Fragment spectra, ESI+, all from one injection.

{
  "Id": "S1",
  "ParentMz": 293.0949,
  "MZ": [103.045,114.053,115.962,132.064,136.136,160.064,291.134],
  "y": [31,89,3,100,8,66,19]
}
The ion is C10H17N2O8+. This scan alone may not settle the call. It comes off at 0.1 min.

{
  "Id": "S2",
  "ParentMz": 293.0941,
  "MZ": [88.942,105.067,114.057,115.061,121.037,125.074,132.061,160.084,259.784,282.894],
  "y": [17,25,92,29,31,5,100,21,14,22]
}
Tentative composition C10H17N2O8+. Much of the strong signal is not assigned to this ion. It comes off at 0.2 min.

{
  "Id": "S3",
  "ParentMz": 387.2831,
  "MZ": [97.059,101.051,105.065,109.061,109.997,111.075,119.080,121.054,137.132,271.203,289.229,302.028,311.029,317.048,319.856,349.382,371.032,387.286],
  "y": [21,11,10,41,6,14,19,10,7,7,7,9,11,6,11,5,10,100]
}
Small ions: 137.132 C10H17+, 105.065 C3H9N2O2+. It comes off at 0.1 min.

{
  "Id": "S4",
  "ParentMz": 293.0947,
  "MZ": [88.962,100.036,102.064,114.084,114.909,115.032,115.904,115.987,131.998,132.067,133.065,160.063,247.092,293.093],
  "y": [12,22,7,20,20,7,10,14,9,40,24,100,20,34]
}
[M+H]+ of C10H16N2O8; probably EDTA, O=C(O)CN(CCN(CC(=O)O)CC(=O)O)CC(=O)O or a near isomer. Class: Carboxylic acids and derivatives. It comes off at 0.1 min.
Chance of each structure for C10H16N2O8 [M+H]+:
EDTA, O=C(O)CN(CCN(CC(=O)O)CC(=O)O)CC(=O)O, p=0.39
EDDS, O=C(O)CC(NCCNC(CC(=O)O)C(=O)O)C(=O)O, p=0.07
none of these, p=0.54
Peak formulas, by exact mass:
132.067 C8H8N2+•
160.063 C9H8N2O+•
247.092 C9H15N2O6+ (loss of CH2O2)
293.093 C10H17N2O8+ (precursor)

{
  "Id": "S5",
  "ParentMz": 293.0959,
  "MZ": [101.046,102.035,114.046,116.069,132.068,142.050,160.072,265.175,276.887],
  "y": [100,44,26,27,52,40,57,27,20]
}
[M+H]+ of C10H16N2O8, probably EDTA, O=C(O)CN(CCN(CC(=O)O)CC(=O)O)CC(=O)O. Class: Carboxylic acids and derivatives. This scan alone may not settle the call. It comes off at 0.3 min.
Chance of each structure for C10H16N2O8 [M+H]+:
EDTA, O=C(O)CN(CCN(CC(=O)O)CC(=O)O)CC(=O)O, p=0.83
none of these, p=0.17
Peak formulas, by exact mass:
114.046 C9H6+•
116.069 C5H10NO2+ (loss of C5H7NO6)
132.068 C8H8N2+•
142.050 C6H8NO3+ (loss of C4H9NO5)

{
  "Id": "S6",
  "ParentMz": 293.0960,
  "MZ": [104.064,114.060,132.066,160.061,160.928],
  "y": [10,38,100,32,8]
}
[M+H]+ of C10H16N2O8, probably EDTA, O=C(O)CN(CCN(CC(=O)O)CC(=O)O)CC(=O)O. Class: Carboxylic acids and derivatives. It comes off at 0.1 min.
Chance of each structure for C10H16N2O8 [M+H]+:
EDTA, O=C(O)CN(CCN(CC(=O)O)CC(=O)O)CC(=O)O, p=0.72
none of these, p=0.28
Peak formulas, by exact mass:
132.066 C8H8N2+•

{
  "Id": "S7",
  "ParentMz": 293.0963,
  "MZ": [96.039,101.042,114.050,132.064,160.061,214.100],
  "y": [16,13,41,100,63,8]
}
The ion is C10H17N2O8+. This scan alone may not settle the call. It comes off at 0.3 min.

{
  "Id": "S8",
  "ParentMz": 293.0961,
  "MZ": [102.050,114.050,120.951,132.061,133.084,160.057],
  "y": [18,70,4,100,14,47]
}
Tentative composition C10H17N2O8+. This scan alone may not settle the call. It comes off at 0.1 min.

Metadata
Organism: Homo sapiens
Mass spectrometer: micrOTOF-Q II
Project: Study on the metabolomics and lipidomics approach of cells infected by SARS-CoV-2 virus
Tags: mass spectrometry, metabolomics, lipidomics, SARS-CoV-2
